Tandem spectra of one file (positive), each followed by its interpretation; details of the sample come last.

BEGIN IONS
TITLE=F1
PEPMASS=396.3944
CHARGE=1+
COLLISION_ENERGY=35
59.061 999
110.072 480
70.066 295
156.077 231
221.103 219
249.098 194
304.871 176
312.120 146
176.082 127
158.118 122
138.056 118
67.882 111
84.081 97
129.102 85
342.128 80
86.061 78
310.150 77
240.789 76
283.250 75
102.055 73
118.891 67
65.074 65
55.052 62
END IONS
Fragments with one fitting formula: 158.118 C8H16NO2+, 156.077 C6H10N3O2+, 138.056 C7H8NO2+, 129.102 C6H13N2O+, 110.072 C5H8N3+, 102.055 C4H8NO2+, 86.061 C4H8NO+, 84.081 C5H10N+. No confident formula. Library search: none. Retention time: 8.8 min.

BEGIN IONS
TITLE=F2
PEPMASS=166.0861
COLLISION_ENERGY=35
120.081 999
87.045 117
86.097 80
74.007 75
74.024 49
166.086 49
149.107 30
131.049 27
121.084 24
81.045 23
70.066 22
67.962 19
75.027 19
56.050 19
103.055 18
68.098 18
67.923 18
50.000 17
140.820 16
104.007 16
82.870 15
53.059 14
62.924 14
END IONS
Tentatively Phenylalanine, NC(Cc1ccccc1)C(=O)O (C9H11NO2, [M+H]+). Retention time: 8.8 min.
Fragment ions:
m/z 74.024 C2H4NO2+
m/z 87.045 C4H7O2+
m/z 120.081 C8H10N+
m/z 166.086 C9H12NO2+ precursor
Possible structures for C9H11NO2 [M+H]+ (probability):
Phenylalanine, NC(Cc1ccccc1)C(=O)O 70%
none of these 30%

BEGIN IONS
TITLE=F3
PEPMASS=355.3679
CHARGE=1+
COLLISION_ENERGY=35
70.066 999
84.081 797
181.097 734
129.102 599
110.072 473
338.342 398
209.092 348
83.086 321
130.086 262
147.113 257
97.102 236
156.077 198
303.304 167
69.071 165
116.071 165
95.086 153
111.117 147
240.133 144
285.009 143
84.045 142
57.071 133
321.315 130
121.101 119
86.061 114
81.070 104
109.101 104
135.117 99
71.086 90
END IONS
Likely formula C22H43NO ([M+NH4]+, ion C22H47N2O+). A better scan would help confirm this. Retention time: 8.9 min.
Fragment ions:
m/z 57.071 C4H9+
m/z 69.071 C5H9+
m/z 70.066 C4H8N+
m/z 71.086 C5H11+
m/z 81.070 C6H9+
m/z 83.086 C6H11+
m/z 84.045 C4H6NO+
m/z 84.081 C5H10N+
m/z 86.061 C4H8NO+
m/z 95.086 C7H11+
m/z 97.102 C7H13+
m/z 109.101 C8H13+
m/z 111.117 C8H15+
m/z 121.101 C9H13+
m/z 129.102 C6H13N2O+
m/z 135.117 C10H15+
m/z 338.342 C22H44NO+

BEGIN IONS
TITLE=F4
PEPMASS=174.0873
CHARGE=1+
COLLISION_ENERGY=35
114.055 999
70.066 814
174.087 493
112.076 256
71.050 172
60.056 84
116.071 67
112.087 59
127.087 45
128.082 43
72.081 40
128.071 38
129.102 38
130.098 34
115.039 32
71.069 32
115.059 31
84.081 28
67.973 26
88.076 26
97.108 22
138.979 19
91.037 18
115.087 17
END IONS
Likely formula C6H11N3O3 ([M+H]+, ion C6H12N3O3+). Likely class: Carboxylic acids and derivatives. Retention time: 8.7 min.
Fragment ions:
m/z 70.066 C4H8N+
m/z 71.050 C4H7O+
m/z 72.081 C4H10N+
m/z 112.087 C5H10N3+
m/z 114.055 C5H8NO2+
m/z 116.071 C5H10NO2+
m/z 128.082 C5H10N3O+
m/z 174.087 C6H12N3O3+ precursor
Possible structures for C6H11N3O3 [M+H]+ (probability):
2-oxoarginine, N=C(N)NCCCC(=O)C(=O)O 52%
none of these 48%

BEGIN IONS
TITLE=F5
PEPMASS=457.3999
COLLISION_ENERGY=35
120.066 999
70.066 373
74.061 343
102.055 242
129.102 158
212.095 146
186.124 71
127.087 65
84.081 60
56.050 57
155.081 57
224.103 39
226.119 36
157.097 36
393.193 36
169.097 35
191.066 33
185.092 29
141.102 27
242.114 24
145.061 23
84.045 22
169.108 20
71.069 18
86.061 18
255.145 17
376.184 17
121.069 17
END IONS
Fragments with one fitting formula: 155.081 C7H11N2O2+, 129.102 C6H13N2O+, 127.087 C6H11N2O+, 120.066 C4H10NO3+, 102.055 C4H8NO2+, 84.081 C5H10N+, 74.061 C3H8NO+. No confident formula. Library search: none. Retention time: 8.7 min.

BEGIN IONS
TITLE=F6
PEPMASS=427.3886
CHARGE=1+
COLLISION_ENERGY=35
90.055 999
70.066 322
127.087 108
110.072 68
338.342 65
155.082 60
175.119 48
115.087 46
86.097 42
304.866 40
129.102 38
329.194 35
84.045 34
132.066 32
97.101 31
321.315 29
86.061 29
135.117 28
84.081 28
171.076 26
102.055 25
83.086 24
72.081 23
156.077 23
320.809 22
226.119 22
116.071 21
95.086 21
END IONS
Tentative composition C25H51N2O3+. Retention time: 8.8 min.
Fragment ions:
m/z 70.066 C4H8N+
m/z 86.097 C5H12N+
m/z 90.055 C3H8NO2+
m/z 115.087 C5H11N2O+
m/z 127.087 C6H11N2O+
m/z 155.082 C7H11N2O2+
m/z 338.342 C22H44NO+

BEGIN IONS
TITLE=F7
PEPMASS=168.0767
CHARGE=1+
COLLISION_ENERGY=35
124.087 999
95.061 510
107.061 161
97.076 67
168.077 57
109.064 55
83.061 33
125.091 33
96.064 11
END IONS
Likely Spinacine, O=C(O)C1Cc2[nH]cnc2CN1 (C7H9N3O2, [M+H]+). Retention time: 8.9 min.
Fragment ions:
m/z 95.061 C5H7N2+
m/z 97.076 C5H9N2+
m/z 107.061 C6H7N2+
m/z 124.087 C6H10N3+
m/z 168.077 C7H10N3O2+ precursor
Possible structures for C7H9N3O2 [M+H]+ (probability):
Spinacine, O=C(O)C1Cc2[nH]cnc2CN1 76%
none of these 24%

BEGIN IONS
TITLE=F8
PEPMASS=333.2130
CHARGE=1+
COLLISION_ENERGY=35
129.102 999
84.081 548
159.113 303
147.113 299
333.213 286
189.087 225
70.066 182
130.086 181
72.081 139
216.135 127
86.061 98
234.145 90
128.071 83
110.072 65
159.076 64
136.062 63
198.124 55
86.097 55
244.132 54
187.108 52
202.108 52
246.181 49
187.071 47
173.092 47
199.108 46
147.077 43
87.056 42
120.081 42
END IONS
Fragments with one fitting formula: 159.113 C7H15N2O2+, 159.076 C6H11N2O3+, 147.113 C6H15N2O2+, 136.062 C5H6N5+, 130.086 C6H12NO2+, 129.102 C6H13N2O+, 128.071 C6H10NO2+, 110.072 C5H8N3+, 86.097 C5H12N+, 86.061 C4H8NO+, 84.081 C5H10N+, 72.081 C4H10N+. No confident formula. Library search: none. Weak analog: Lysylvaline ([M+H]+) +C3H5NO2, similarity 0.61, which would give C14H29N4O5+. Retention time: 8.8 min.

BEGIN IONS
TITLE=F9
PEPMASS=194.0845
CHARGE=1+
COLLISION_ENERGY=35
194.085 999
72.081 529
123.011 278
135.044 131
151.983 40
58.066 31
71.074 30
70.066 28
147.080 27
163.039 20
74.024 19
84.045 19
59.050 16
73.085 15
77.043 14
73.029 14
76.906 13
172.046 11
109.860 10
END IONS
Tentative composition C7H16NO3S+. Retention time: 8.9 min.
Fragment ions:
m/z 58.066 C3H8N+
m/z 70.066 C4H8N+
m/z 72.081 C4H10N+
m/z 123.011 C3H7O3S+
m/z 194.085 C7H16NO3S+ precursor

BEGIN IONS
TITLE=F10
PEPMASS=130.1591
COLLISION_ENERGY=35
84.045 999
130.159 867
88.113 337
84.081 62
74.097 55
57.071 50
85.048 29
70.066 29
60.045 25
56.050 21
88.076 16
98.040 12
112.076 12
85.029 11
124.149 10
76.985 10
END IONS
Composition C8H20N+; not identified further. Retention time: 8.8 min.

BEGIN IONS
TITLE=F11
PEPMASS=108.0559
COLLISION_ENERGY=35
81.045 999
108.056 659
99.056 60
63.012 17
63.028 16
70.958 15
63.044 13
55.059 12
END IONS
Likely formula C5H5N3 ([M+H]+, ion C5H6N3+). A better scan would help confirm this. Retention time: 8.7 min.
Fragment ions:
m/z 81.045 C4H5N2+
m/z 108.056 C5H6N3+ precursor
Possible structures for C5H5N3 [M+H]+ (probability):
2-(1H-imidazol-5-yl)acetonitrile, N#CCc1cnc[nH]1 11%
2-(1H-pyrazol-5-yl)acetonitrile, N#CCc1ccn[nH]1 4%
none of these 85%

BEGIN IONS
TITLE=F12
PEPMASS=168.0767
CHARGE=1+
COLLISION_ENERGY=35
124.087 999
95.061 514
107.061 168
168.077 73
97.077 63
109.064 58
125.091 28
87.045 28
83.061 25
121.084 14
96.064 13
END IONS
Likely Spinacine, O=C(O)C1Cc2[nH]cnc2CN1 (C7H9N3O2, [M+H]+). Retention time: 8.7 min.
Fragment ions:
m/z 95.061 C5H7N2+
m/z 97.077 C5H9N2+
m/z 107.061 C6H7N2+
m/z 124.087 C6H10N3+
m/z 168.077 C7H10N3O2+ precursor
Possible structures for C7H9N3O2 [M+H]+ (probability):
Spinacine, O=C(O)C1Cc2[nH]cnc2CN1 76%
none of these 24%

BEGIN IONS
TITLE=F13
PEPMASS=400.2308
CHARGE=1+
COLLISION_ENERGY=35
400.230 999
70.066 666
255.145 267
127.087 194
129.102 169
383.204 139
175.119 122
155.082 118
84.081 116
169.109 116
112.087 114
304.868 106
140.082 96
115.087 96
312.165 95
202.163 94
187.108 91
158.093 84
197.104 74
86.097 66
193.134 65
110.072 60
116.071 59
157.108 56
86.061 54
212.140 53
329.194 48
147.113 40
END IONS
Likely formula C16H29N7O5 ([M+H]+, ion C16H30N7O5+). Likely class: Polypeptides. Retention time: 8.7 min.
Fragment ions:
m/z 70.066 C4H8N+
m/z 84.081 C5H10N+
m/z 86.061 C4H8NO+
m/z 86.097 C5H12N+
m/z 110.072 C5H8N3+
m/z 112.087 C5H10N3+
m/z 115.087 C5H11N2O+
m/z 116.071 C5H10NO2+
m/z 127.087 C6H11N2O+
m/z 129.102 C6H13N2O+
m/z 140.082 C6H10N3O+
m/z 147.113 C6H15N2O2+
m/z 155.082 C7H11N2O2+
m/z 157.108 C6H13N4O+
m/z 158.093 C6H12N3O2+
m/z 169.109 C7H13N4O+
m/z 175.119 C6H15N4O2+
m/z 187.108 C8H15N2O3+
m/z 193.134 C11H17N2O+
m/z 197.104 C8H13N4O2+
m/z 212.140 C10H18N3O2+
m/z 255.145 C11H19N4O3+
m/z 329.194 C13H25N6O4+
m/z 383.204 C16H27N6O5+
m/z 400.230 C16H30N7O5+ precursor

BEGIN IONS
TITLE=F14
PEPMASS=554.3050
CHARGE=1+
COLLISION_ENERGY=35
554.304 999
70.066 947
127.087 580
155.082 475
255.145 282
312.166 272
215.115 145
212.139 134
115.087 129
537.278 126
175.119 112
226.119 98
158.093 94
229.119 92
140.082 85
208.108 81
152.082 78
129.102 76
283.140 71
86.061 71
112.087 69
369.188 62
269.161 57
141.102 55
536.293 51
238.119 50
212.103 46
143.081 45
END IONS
[M+H]+ of C23H39N9O7; a weak lead is CC(NC(=O)C1CCCN1C(=O)CN)C(=O)NCC(=O)N1CCCC1C(=O)NC(CCCN=C(N)N)C(=O)O or something close to it. Likely class: Polypeptides. Retention time: 8.7 min.
Fragment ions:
m/z 70.066 C4H8N+
m/z 86.061 C4H8NO+
m/z 112.087 C5H10N3+
m/z 115.087 C5H11N2O+
m/z 127.087 C6H11N2O+
m/z 129.102 C6H13N2O+
m/z 140.082 C6H10N3O+
m/z 141.102 C7H13N2O+
m/z 143.081 C6H11N2O2+
m/z 152.082 C7H10N3O+
m/z 155.082 C7H11N2O2+
m/z 158.093 C6H12N3O2+
m/z 175.119 C6H15N4O2+
m/z 208.108 C10H14N3O2+
m/z 212.103 C9H14N3O3+
m/z 212.139 C10H18N3O2+
m/z 215.115 C8H15N4O3+
m/z 226.119 C10H16N3O3+
m/z 229.119 C10H17N2O4+
m/z 238.119 C11H16N3O3+
m/z 283.140 C12H19N4O4+
m/z 537.278 C23H37N8O7+
m/z 554.304 C23H40N9O7+ precursor
Possible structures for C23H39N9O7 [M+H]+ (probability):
CC(NC(=O)C1CCCN1C(=O)CN)C(=O)NCC(=O)N1CCCC1C(=O)NC(CCCN=C(N)N)C(=O)O 15%
none of these 85%

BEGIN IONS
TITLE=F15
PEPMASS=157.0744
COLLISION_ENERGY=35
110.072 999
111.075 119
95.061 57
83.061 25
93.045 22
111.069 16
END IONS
Fragments with one fitting formula: 110.072 C5H8N3+, 95.061 C5H7N2+. No confident formula. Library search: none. The spectrum may be mixed. Retention time: 8.8 min.

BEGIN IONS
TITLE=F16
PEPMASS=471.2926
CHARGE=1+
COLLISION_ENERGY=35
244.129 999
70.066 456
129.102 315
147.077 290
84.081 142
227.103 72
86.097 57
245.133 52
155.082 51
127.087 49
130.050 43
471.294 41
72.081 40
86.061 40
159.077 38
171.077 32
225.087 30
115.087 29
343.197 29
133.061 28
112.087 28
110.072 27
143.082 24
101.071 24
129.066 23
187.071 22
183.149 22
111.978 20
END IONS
Fragments with one fitting formula: 155.082 C7H11N2O2+, 147.077 C5H11N2O3+, 129.102 C6H13N2O+, 86.097 C5H12N+, 84.081 C5H10N+, 70.066 C4H8N+. No confident formula. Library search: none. Retention time: 8.8 min.

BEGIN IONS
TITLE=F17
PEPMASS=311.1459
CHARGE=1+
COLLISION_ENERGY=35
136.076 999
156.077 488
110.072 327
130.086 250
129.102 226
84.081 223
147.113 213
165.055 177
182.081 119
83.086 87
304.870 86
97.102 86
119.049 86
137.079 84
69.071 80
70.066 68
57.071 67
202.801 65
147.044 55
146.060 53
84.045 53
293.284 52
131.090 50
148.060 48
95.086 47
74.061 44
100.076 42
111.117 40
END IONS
Likely histidine, NC(Cc1c[nH]cn1)C(=O)O (C6H9N3O2, [2M+H]+). Another ion of the same compound would help confirm this. Retention time: 8.8 min.
Fragment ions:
m/z 57.071 C4H9+
m/z 69.071 C5H9+
m/z 70.066 C4H8N+
m/z 74.061 C3H8NO+
m/z 83.086 C6H11+
m/z 84.045 C4H6NO+
m/z 84.081 C5H10N+
m/z 95.086 C7H11+
m/z 97.102 C7H13+
m/z 100.076 C5H10NO+
m/z 110.072 C5H8N3+ histidine immonium
m/z 111.117 C8H15+
m/z 119.049 C8H7O+
m/z 129.102 C6H13N2O+
m/z 130.086 C6H12NO2+
m/z 136.076 C8H10NO+
m/z 146.060 C9H8NO+
m/z 147.113 C6H15N2O2+
m/z 148.060 C5H10NO4+
m/z 156.077 C6H10N3O2+
m/z 182.081 C9H12NO3+

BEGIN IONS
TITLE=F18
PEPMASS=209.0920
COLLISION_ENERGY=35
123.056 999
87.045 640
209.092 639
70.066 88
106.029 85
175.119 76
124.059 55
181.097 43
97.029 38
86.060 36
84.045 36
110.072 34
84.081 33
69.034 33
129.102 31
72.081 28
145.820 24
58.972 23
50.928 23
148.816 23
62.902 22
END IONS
Likely 4-(3-carbamoylpyridin-1-ium-1-yl)butanoic acid, NC(=O)c1ccc[n+](CCCC(=O)O)c1 (C10H13N2O3, [M]+). Retention time: 8.8 min.
Fragment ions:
m/z 70.066 C4H8N+
m/z 87.045 C4H7O2+
m/z 106.029 C6H4NO+
m/z 123.056 C6H7N2O+
m/z 181.097 C9H13N2O2+
m/z 209.092 C10H13N2O3+ precursor
Possible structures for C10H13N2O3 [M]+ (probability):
4-(3-carbamoylpyridin-1-ium-1-yl)butanoic acid, NC(=O)c1ccc[n+](CCCC(=O)O)c1 70%
none of these 30%

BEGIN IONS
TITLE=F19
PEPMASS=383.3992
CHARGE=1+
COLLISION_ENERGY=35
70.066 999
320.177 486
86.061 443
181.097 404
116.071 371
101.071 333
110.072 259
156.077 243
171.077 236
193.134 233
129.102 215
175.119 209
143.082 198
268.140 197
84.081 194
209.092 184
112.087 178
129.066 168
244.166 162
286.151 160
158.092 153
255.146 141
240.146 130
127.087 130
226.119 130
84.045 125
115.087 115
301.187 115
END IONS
Tentative composition C24H51N2O+. Another ion of the same compound would help confirm this. Retention time: 8.8 min.

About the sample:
Organism or sample type: Bacteroides thetaiotaomicron
MS platform: Thermo Q-Exactive HF
Time: 24 h
Material: microbial cells
Treatment: 13C-labelled inulin tracer
Method: HILIC-HRMS
Strain: ATCC 29148
Sample: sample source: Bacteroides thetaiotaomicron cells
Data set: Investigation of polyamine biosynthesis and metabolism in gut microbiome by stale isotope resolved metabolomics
